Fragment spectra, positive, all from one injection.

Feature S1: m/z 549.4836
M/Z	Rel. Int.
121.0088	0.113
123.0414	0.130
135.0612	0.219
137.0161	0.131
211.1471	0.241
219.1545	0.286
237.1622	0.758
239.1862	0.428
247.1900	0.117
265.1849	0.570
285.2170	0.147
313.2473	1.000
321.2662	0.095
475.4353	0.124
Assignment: The ion is C35H65O4+. A better scan would help confirm this. Retention 70.7 min.

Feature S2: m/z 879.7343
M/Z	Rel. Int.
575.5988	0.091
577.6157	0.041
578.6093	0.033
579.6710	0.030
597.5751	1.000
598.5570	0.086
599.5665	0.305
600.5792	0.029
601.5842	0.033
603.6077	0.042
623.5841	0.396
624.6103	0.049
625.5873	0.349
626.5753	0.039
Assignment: The ion is C55H100NaO6+. A better scan would help confirm this. Retention 70.7 min.

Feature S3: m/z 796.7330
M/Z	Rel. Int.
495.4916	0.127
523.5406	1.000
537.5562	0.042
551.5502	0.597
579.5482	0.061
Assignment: The ion is C49H98NO6+. A better scan would help confirm this. Retention 70.7 min.

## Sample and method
Sample origin: Homo sapiens
MS platform: LTQ Orbitrap Velos
Time: 3 hours
Material: Calu-3 2B4 cells
Treatment: MERS-CoV expressing RFP infection
Method: lipidomics, positive mode
Study: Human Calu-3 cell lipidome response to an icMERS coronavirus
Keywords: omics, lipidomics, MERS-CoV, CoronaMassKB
